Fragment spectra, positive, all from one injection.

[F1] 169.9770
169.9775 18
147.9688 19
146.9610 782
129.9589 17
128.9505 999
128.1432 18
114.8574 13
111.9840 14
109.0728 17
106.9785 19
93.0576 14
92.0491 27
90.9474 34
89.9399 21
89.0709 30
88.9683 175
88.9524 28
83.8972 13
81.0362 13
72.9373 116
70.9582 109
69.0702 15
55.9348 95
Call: Reads as inorganic or metal-containing ion. Elutes at 4.8 min.

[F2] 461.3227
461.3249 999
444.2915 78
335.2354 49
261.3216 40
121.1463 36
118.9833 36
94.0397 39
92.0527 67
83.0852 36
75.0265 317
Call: Fragments with one fitting formula: 94.0397 C4H4N3+, 83.0852 C6H11+. Elutes at 4.8 min.

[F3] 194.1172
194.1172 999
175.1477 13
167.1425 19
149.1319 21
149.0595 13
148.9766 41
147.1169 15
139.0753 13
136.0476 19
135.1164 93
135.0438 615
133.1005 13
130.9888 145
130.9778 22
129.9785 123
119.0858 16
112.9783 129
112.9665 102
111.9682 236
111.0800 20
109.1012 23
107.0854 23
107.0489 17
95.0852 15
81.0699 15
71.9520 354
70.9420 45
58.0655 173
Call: C11H16NO2+; most likely C11H16NO2 as [M]+. No structure assigned. Elutes at 4.8 min.

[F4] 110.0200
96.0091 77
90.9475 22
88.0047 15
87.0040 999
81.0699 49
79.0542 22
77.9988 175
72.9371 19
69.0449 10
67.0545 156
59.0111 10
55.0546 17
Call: Probably not a sample metabolite as such: magnesium adduct ion, MgC2H4N3O+. A better scan would help confirm this. Elutes at 4.8 min.

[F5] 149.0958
149.0959 999 C10H13O+ precursor
123.0806 15
122.0314 18
121.1010 212 C9H13+
121.0282 487
120.0883 13
111.8873 13
111.0438 14
107.0854 84 C8H11+
105.0700 67 C8H9+
93.0697 252 C7H9+
93.0333 61 C6H5O+
91.0541 62 C7H7+
81.0699 30 C6H9+
79.0542 30 C6H7+
67.0542 14
65.0389 115 C5H5+
55.0182 13
Call: Ion formula C10H13O+; adduct and structure open. Elutes at 5.0 min.
Chance of each structure for C10H14O2 [M+H-H2O]+: Perillic acid, C=C(C)C1CC=C(C(=O)O)CC1, p=46%; none of these, p=54%

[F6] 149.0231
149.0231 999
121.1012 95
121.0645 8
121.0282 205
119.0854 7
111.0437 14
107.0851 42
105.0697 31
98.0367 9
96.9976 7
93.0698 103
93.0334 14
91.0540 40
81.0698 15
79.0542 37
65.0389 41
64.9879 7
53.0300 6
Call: Ion formula C8H5O3+; adduct and structure open. Elutes at 5.0 min.

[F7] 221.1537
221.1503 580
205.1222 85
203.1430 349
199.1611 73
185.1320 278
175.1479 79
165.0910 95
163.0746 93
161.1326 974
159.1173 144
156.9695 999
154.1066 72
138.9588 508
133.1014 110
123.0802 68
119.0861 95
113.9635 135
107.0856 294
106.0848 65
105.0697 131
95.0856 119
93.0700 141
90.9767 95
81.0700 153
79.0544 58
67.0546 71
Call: Precursor loses H2O to 203.1430, 2 H2O to 185.1320, C2H4O2 to 161.1326. Fragments with one fitting formula: 165.0910 C10H13O2+, 161.1326 C12H17+, 133.1014 C10H13+, 123.0802 C8H11O+, 107.0856 C8H11+, 105.0697 C8H9+, 95.0856 C7H11+, 93.0700 C7H9+, 81.0700 C6H9+, 79.0544 C6H7+, 67.0546 C5H7+. Elutes at 5.0 min.

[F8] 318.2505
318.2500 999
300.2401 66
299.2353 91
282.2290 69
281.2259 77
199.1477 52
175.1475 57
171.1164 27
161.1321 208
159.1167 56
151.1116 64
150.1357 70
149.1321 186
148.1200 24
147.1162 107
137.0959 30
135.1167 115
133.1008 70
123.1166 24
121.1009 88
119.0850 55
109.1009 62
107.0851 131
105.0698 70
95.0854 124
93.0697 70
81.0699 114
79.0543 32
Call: C21H33O2+; most likely C21H32O2 as [M+H]+. No structure assigned. What was isolated is the M+1 isotope of that ion. Elutes at 5.1 min.

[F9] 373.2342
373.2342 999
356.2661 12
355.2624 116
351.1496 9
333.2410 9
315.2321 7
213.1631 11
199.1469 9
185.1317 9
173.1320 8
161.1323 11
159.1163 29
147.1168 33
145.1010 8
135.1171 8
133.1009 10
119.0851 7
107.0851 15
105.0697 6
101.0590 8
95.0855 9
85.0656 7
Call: Ion formula probably C21H34NaO4+. Elutes at 5.1 min.

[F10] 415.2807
415.2805 999 C24H40NaO4+ precursor
374.2385 217
373.2352 363 C21H34NaO4+
357.2788 63 C24H37O2+
351.1514 60
282.3024 33
161.1330 48 C12H17+
145.1010 40 C11H13+
135.1180 34
107.0862 33 C8H11+
84.9746 30
81.0703 29 C6H9+
67.0496 24
Call: C24H40NaO4+; most likely C24H40O4 as [M+Na]+. No structure assigned. Class: Steroids and steroid derivatives. A better scan would help confirm this. Elutes at 5.1 min.
Chance of each structure for C24H40O4 [M+Na]+: Deoxycholic acid, CC(CCC(=O)O)C1CCC2C3CCC4CC(O)CCC4(C)C3CC(O)C12C, p=27%; C=C1CCCC2C1(C)CCC(C)C2(C)CCC1(C)CCC(C(C)C(=O)O)OO1, p=4%; 2beta,3alpha-Dihydroxy-5beta-cholan-24-oic Acid, CC(CCC(=O)O)C1CCC2C3CCC4CC(O)C(O)CC4(C)C3CCC12C, p=4%; 11beta,12beta-Dihydroxy-5beta-cholan-24-oic Acid, CC(CCC(=O)O)C1CCC2C3CCC4CCCCC4(C)C3C(O)C(O)C12C, p=3%; none of these, p=62%

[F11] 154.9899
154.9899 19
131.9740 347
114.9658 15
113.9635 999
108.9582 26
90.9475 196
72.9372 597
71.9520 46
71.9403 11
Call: Reads as inorganic or metal-containing ion. Elutes at 5.1 min.

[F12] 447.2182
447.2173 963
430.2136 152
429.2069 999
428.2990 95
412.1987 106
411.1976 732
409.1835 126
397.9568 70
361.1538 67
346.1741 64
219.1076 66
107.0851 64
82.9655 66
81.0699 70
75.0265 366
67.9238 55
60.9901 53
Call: Precursor loses H2O to 429.2069, 2 H2O to 411.1976. Fragments with one fitting formula: 107.0851 C8H11+, 81.0699 C6H9+. Elutes at 5.1 min.

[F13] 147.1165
147.1165 999 C11H15+ precursor
145.1008 30
130.0288 19
124.9681 14
124.0145 195
123.9641 818
122.0188 21
120.0885 25
119.0853 529 C9H11+
117.0695 18
111.8729 11
106.0730 56
105.9537 105
105.0697 699 C8H9+
93.0698 55 C7H9+
91.0540 245 C7H7+
81.0696 46 C6H9+
79.0543 64 C6H7+
69.0701 22
67.0543 73 C5H7+
64.9274 169
55.0546 17
50.9832 13
Call: Ion formula probably C11H15+. Elutes at 5.1 min.

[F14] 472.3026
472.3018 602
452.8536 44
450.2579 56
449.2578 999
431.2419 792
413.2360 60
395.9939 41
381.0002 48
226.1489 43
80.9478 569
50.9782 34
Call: Ion formula probably C26H43NNaO5+. This ion alone may not settle the call. Some main peaks are unassigned, so the spectrum may be mixed. Elutes at 5.1 min.

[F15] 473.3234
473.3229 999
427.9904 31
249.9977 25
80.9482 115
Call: Ion formula probably C29H45O5+. A better scan would help confirm this. Elutes at 5.2 min.

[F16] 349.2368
349.2361 999 C21H33O4+ precursor
331.2262 811 C21H31O3+
313.2145 72 C21H29O2+
121.1007 73 C9H13+
59.8911 51
Call: Tentatively Alfadolone, CC12CC(=O)C3C(CCC4CC(O)CCC43C)C1CCC2C(=O)CO or a related isomer (C21H32O4, [M+H]+). Elutes at 5.2 min.
Chance of each structure for C21H32O4 [M+H]+: Alfadolone, CC12CC(=O)C3C(CCC4CC(O)CCC43C)C1CCC2C(=O)CO, p=41%; CC(=O)C1(O)CCC2C3CCC4CC(O)CCC4(C)C3C(=O)CC21C, p=20%; CC12CCC3CC1CCC1C2C(O)CC2(C=O)C(CCC12)C(CO)O3, p=6%; none of these, p=33%

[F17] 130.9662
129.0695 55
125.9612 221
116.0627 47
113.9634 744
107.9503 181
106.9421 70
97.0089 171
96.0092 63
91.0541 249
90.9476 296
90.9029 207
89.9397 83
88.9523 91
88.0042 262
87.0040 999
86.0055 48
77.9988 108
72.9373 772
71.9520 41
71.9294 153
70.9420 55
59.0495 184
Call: Reads as inorganic or metal-containing ion. Elutes at 5.3 min.

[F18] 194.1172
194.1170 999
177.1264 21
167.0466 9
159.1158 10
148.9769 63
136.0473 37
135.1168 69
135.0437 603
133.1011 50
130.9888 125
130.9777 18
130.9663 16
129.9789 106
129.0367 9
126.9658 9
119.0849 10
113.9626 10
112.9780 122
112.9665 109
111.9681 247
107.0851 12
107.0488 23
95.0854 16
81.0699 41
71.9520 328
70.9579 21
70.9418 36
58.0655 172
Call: C11H16NO2+; most likely C11H16NO2 as [M]+. No structure assigned. Elutes at 5.4 min.

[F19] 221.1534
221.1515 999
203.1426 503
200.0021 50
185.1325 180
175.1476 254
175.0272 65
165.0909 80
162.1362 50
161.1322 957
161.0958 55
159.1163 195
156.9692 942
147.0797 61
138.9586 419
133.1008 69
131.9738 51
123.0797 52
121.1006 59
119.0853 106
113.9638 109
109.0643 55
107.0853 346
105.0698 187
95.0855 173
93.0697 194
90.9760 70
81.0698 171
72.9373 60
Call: Precursor loses H2O to 203.1426, 2 H2O to 185.1325, CH2O2 to 175.1476, C2H4O2 to 161.1322. Fragments with one fitting formula: 165.0909 C10H13O2+, 161.1322 C12H17+, 159.1163 C12H15+, 133.1008 C10H13+, 121.1006 C9H13+, 119.0853 C9H11+, 109.0643 C7H9O+, 107.0853 C8H11+, 105.0698 C8H9+, 95.0855 C7H11+, 93.0697 C7H9+, 81.0698 C6H9+. Elutes at 5.4 min.

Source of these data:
Species: Rattus norvegicus
MS platform: Q Exactive
Sample metadata: setting: site NY; material: cecum; extract: 50% MeOH; method: C18 reverse phase, positive mode, Q Exactive
Title: CMI - SEED - Cecum Metabolomics
Repository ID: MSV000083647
